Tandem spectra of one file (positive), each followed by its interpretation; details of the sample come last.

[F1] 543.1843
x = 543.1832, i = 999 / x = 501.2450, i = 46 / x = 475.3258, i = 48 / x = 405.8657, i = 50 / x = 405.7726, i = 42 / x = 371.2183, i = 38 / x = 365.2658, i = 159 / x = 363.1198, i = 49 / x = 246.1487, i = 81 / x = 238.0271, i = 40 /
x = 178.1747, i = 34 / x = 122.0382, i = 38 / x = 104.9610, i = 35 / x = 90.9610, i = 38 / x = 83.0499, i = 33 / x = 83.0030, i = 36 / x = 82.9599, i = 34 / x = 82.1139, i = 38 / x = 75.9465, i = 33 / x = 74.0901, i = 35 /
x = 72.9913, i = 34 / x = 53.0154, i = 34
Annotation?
Best ion formula, uncertain: C26H32NaO11+. tR 566 s.

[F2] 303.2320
x = 303.2318, i = 999, id = C20H31O2+ precursor / x = 285.2213, i = 401, id = C20H29O+ / x = 285.1230, i = 203 / x = 257.0998, i = 175 / x = 235.9672, i = 155 / x = 218.2235, i = 234 / x = 217.9565, i = 457 / x = 217.1585, i = 221, id = C15H21O+ / x = 212.9511, i = 635 / x = 199.1480, i = 475, id = C15H19+ /
x = 194.9406, i = 650 / x = 161.1323, i = 121, id = C12H17+ / x = 159.1167, i = 167, id = C12H15+ / x = 157.1009, i = 114, id = C12H13+ / x = 155.1065, i = 166, id = C9H15O2+ / x = 147.1167, i = 355, id = C11H15+ / x = 145.1011, i = 374, id = C11H13+ / x = 137.0597, i = 408, id = C8H9O2+ / x = 135.1168, i = 149, id = C10H15+ / x = 133.1012, i = 503, id = C10H13+ /
x = 127.1118, i = 417, id = C8H15O+ / x = 125.0963, i = 111, id = C8H13O+ / x = 121.1013, i = 170, id = C9H13+ / x = 119.0856, i = 137, id = C9H11+ / x = 109.1013, i = 136, id = C8H13+ / x = 107.0859, i = 136, id = C8H11+ / x = 95.0860, i = 119, id = C7H11+ / x = 81.0704, i = 168, id = C6H9+
What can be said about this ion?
Ion formula C20H31O2+; adduct and structure open. (p = 0.99). tR 566 s.

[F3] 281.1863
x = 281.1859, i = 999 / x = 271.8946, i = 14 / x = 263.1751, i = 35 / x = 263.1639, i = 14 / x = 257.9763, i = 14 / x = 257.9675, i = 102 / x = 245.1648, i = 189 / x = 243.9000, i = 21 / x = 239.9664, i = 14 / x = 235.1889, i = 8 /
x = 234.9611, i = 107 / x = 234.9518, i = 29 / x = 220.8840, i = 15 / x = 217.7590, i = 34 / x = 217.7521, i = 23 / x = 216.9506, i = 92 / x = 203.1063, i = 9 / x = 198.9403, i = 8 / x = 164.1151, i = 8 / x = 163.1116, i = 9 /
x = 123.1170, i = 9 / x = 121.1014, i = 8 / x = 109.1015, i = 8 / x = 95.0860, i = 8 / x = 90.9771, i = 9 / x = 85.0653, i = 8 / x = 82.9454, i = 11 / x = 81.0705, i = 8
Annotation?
Ion C15H25N2O3+, likely [M+H]+ of C15H24N2O3; structure open. tR 566 s.

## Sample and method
Source: Euploea core
Instrument: Q Exactive
Study design: Untargeted metabolomics of a gut segment (midgut, MG1) from the butterfly Euploea core.
Study: Euploeacore ECMG1gutsegment untargeted mzxml
